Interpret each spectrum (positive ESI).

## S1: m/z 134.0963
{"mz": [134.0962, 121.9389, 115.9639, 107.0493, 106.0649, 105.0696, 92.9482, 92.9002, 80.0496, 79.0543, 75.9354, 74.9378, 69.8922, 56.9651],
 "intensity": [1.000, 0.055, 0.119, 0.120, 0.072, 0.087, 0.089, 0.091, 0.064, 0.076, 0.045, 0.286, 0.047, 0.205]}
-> Ion formula C9H12N+; adduct and structure open. Possibly formed in the source. Observed at 1.9 min.

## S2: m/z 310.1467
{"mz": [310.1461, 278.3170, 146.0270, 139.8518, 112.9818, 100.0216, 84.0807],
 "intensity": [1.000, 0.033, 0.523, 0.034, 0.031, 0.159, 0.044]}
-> Best ion formula, uncertain: C16H24NO3S+. A better scan would help confirm this. Observed at 1.9 min.
Assigned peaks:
  84.0807 C5H10N+
  100.0216 C4H6NS+
  146.0270 C5H8NO2S+
  310.1461 precursor
Chance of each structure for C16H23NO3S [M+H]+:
  CCC(C)(C)c1ccc(OCC2NC(C(=O)O)CS2)cc1 (25%)
  Cc1ccc(C(C)(C)C)c(OCC2NC(C(=O)O)CS2)c1 (4%)
  not listed (71%)

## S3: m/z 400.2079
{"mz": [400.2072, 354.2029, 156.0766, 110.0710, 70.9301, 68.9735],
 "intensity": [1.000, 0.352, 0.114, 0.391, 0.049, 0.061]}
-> Ion C18H30N3O7+, likely [M+H]+ of C18H29N3O7; structure open. A better scan would help confirm this. Observed at 1.9 min.
Assigned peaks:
  110.0710 C5H8N3+
  156.0766 C6H10N3O2+
  354.2029 C17H28N3O5+ (loss of CH2O2)
  400.2072 precursor
Chance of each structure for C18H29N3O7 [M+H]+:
  O=C(CCCCCCCC(=O)OCC(O)CO)NC(Cc1cnc[nH]1)C(=O)O (in silico) (9%)
  CCC(CO)(CO)COC(=O)CCCCC(=O)NC(Cc1cnc[nH]1)C(=O)O (in silico) (3%)
  not listed (88%)

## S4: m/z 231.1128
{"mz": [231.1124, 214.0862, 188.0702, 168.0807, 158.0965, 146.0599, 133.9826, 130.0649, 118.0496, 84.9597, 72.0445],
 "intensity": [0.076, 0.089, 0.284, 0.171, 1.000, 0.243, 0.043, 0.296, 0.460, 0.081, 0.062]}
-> [M+H]+ of C13H14N2O2, probably Tetrahydroharman-3-carboxylic acid, CC1NC(C(=O)O)Cc2c1[nH]c1ccccc21. Class: Harmala alkaloids. Observed at 1.9 min.
Assigned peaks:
  72.0445 C3H6NO+
  130.0649 C9H8N+ indolylmethyl (quinolinium)
  146.0599 C9H8NO+ (loss of C4H7NO)
  158.0965 C11H12N+ (loss of C2H3NO2)
  168.0807 C12H10N+ (loss of CH5NO2)
  188.0702 C11H10NO2+ (loss of C2H5N)
  214.0862 C13H12NO2+ (loss of NH3)
  231.1124 precursor
Chance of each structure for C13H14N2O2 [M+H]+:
  Tetrahydroharman-3-carboxylic acid, CC1NC(C(=O)O)Cc2c1[nH]c1ccccc21 (86%)
  not listed (14%)

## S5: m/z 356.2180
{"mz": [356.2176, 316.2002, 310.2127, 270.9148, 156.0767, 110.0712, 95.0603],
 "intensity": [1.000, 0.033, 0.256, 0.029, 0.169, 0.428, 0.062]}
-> Best ion formula, uncertain: C17H30N3O5+. Class: Carboxylic acids and derivatives. A better scan would help confirm this. Observed at 2.0 min.
Assigned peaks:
  95.0603 C5H7N2+
  110.0712 C5H8N3+
  156.0767 C6H10N3O2+
  310.2127 C16H28N3O3+ (loss of CH2O2)
  356.2176 precursor

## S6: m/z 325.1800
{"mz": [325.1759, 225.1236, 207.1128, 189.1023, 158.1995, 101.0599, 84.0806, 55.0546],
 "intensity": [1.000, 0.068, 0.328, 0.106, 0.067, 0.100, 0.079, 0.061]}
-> Low-mass fragments fit 101.0599 C5H9O2+, 84.0806 C5H10N+, 55.0546 C4H7+. Formula: undetermined. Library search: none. Observed at 2.0 min.

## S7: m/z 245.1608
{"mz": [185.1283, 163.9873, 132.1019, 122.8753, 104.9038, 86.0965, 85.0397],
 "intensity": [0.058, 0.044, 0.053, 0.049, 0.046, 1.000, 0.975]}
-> Tentative formulas, best first: C10H21N4O3+, score 0.55. The first would be C10H20N4O3 as [M+H]+. Under C10H21N4O3+: peaks explained: 185.1283 C9H17N2O2+, 132.1019 C6H14NO2+, 86.0965 C5H12N+, 85.0397 C3H5N2O+. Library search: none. Observed at 2.0 min.

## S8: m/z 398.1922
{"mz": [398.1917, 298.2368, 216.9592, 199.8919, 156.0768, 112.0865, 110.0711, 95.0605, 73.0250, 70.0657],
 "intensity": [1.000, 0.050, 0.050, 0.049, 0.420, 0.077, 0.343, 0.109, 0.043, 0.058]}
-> Ion C18H28N3O7+, likely [M+H]+ of C18H27N3O7; structure open. A better scan would help confirm this. Observed at 2.0 min.
Assigned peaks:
  70.0657 C4H8N+
  95.0605 C5H7N2+
  110.0711 C5H8N3+
  112.0865 C5H10N3+
  156.0768 C6H10N3O2+
  398.1917 precursor

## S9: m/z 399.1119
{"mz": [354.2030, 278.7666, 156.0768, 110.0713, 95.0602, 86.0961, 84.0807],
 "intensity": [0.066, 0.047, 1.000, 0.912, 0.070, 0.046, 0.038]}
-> Tentative formulas, best first: C19H19N4O4S+, score 0.62. The first would be C19H18N4O4S as [M+H]+. Under C19H19N4O4S+: peaks explained: 156.0768 C6H10N3O2+, 110.0713 C5H8N3+, 95.0602 C5H7N2+, 86.0961 C5H12N+. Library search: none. Observed at 2.0 min.

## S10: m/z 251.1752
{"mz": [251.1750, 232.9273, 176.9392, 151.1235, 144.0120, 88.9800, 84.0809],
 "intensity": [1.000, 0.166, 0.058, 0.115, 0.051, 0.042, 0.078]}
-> Best ion formula, uncertain: C14H23N2O2+. A better scan would help confirm this. Observed at 2.0 min.

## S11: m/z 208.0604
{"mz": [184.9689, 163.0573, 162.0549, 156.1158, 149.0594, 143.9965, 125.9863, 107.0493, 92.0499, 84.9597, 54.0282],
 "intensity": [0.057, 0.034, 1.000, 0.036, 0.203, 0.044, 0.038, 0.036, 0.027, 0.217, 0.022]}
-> Ion C10H10NO4+, likely [M+H]+ of C10H9NO4; structure open. Observed at 2.1 min.
Assigned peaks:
  149.0594 C9H9O2+ (loss of CHNO2)
  162.0549 C9H8NO2+ (loss of CH2O2)

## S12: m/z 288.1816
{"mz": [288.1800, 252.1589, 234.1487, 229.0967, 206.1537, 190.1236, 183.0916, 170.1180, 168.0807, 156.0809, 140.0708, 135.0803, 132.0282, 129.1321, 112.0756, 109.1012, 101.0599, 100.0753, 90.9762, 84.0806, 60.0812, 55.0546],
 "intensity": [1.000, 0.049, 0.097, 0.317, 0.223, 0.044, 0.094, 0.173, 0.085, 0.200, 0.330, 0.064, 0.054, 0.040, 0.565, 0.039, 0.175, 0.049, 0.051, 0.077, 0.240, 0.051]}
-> Best ion formula, uncertain: C14H26NO5+. A better scan would help confirm this. Observed at 2.1 min.
Assigned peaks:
  55.0546 C4H7+
  60.0812 C3H10N+
  84.0806 C5H10N+
  100.0753 C5H10NO+
  101.0599 C5H9O2+
  109.1012 C8H13+
  112.0756 C6H10NO+
  132.0282 C4H6NO4+
  135.0803 C9H11O+
  140.0708 C7H10NO2+
  156.0809 C11H10N+
  170.1180 C9H16NO2+
  206.1537 C13H20NO+ (loss of CH6O4)
  234.1487 C14H20NO2+ (loss of 3 H2O)
  252.1589 C14H22NO3+ (loss of 2 H2O)
  288.1800 precursor

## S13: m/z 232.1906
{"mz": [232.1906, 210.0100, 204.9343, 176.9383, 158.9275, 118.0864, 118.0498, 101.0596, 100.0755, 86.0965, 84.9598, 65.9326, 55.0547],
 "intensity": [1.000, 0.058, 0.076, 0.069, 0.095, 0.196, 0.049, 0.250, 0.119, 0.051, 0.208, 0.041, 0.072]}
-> Best ion formula, uncertain: C12H26NO3+. Observed at 2.1 min.
Assigned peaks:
  55.0547 C4H7+
  86.0965 C5H12N+
  100.0755 C5H10NO+
  101.0596 C5H9O2+
  118.0498 C4H8NO3+
  118.0864 C5H12NO2+
  232.1906 precursor

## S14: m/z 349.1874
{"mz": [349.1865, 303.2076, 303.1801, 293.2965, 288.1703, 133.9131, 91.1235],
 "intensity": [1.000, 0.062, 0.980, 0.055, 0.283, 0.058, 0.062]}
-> Tentative formulas, best first: C17H25N4O4+, score 0.13. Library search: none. Observed at 2.1 min.

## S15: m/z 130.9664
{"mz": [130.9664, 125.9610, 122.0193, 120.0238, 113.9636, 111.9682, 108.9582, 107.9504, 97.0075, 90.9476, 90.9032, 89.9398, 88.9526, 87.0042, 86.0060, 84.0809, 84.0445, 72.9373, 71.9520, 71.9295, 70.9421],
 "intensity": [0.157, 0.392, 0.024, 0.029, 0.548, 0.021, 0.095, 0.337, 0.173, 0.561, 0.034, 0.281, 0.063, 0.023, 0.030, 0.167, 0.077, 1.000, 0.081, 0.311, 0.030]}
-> Likely inorganic or metal-containing ion. Observed at 2.1 min.

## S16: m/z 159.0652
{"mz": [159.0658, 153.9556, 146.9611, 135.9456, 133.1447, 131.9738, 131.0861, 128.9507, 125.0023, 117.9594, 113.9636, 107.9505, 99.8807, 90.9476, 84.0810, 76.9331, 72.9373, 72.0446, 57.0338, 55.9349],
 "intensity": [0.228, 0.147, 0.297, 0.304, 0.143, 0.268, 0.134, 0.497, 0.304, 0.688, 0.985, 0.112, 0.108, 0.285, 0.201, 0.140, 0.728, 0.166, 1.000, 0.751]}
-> Low-mass fragments fit 57.0338 C3H5O+. Formula: undetermined. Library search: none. Observed at 2.1 min.

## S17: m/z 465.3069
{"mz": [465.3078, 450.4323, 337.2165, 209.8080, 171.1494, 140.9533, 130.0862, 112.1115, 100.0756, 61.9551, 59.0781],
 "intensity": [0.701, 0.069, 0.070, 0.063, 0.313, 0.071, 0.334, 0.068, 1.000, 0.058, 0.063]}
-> Ion C24H41N4O5+, likely [M+H]+ of C24H40N4O5; structure open. A better scan would help confirm this. Observed at 2.1 min.
Assigned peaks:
  100.0756 C5H10NO+
  112.1115 C7H14N+
  130.0862 C6H12NO2+
  171.1494 C9H19N2O+
  465.3078 precursor

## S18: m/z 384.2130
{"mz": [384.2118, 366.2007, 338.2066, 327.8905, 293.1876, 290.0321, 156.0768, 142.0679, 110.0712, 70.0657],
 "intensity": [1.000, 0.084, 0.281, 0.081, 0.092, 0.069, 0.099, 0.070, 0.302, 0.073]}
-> Best ion formula, uncertain: C18H30N3O6+. A better scan would help confirm this. Observed at 2.1 min.
Assigned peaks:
  70.0657 C4H8N+
  110.0712 C5H8N3+
  156.0768 C6H10N3O2+
  338.2066 C17H28N3O4+ (loss of CH2O2)
  366.2007 C18H28N3O5+ (loss of H2O)
  384.2118 precursor
Chance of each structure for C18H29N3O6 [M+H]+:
  CCCNC(=O)C1OC1C(=O)NC(C(=O)N1CCCC1C(=O)O)C(C)CC (12%)
  not listed (88%)

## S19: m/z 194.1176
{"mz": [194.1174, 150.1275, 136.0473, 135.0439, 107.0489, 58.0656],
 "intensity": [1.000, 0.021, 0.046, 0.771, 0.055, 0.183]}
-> Tentatively (4-carboxyphenyl)methyl-trimethylazanium, C[N+](C)(C)Cc1ccc(C(=O)O)cc1 or a related isomer (C11H16NO2, [M]+). Observed at 2.1 min.
Assigned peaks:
  58.0656 C3H8N+
  107.0489 C7H7O+ (loss of C4H9NO)
  135.0439 C8H7O2+ (loss of C3H9N)
  194.1174 precursor
Chance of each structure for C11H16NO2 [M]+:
  (4-carboxyphenyl)methyl-trimethylazanium, C[N+](C)(C)Cc1ccc(C(=O)O)cc1 (50%)
  (3-carboxyphenyl)methyl-trimethylazanium, C[N+](C)(C)Cc1cccc(C(=O)O)c1 (6%)
  not listed (44%)

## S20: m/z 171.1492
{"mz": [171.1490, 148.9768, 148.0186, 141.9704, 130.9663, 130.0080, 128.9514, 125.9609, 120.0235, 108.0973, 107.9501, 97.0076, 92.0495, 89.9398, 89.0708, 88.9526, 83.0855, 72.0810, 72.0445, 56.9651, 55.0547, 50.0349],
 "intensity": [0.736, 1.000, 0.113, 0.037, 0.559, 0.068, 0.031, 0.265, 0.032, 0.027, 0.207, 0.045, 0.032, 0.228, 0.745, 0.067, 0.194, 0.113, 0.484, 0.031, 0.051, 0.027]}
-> Best ion formula, uncertain: C9H19N2O+. Some main peaks are unassigned, so the spectrum may be mixed. Observed at 2.2 min.

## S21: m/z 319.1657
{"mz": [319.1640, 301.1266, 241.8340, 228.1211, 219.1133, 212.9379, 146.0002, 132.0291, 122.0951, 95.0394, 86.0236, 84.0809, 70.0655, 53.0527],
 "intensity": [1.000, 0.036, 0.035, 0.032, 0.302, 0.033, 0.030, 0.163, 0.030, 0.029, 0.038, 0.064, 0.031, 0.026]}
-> Best ion formula, uncertain: C17H23N2O4+. Observed at 2.2 min.
Assigned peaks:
  70.0655 C4H8N+
  84.0809 C5H10N+
  86.0236 C3H4NO2+
  132.0291 C4H6NO4+
  219.1133 C12H15N2O2+
  319.1640 precursor

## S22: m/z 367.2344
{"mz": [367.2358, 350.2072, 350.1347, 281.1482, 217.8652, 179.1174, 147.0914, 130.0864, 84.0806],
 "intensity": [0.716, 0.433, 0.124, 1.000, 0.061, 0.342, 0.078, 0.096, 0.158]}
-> Ion C18H31N4O4+, likely [M+H]+ of C18H30N4O4; structure open. A better scan would help confirm this. Observed at 2.2 min.
Assigned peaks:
  84.0806 C5H10N+
  130.0864 C6H12NO2+
  147.0914 C9H11N2+
  179.1174 C10H15N2O+
  281.1482 C14H21N2O4+ (loss of C4H10N2)
  350.2072 C18H28N3O4+ (loss of NH3)
  367.2358 precursor

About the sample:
Source: Mus musculus
Acquired on: Q Exactive
Sample metadata: treatment: MV; latitude and longitude as deposited: 42.06 N, 87.67 W; extract: methanol-water (1:1); material: stool; strain: C57BL/6N; method: C18 reverse phase, positive mode, Q Exactive; time: surgery; sleep: ad libitum
Dataset: ONR Primary - Stool
Tags: sleep, GNPS, ONR, Stool, Metabolomics
Repository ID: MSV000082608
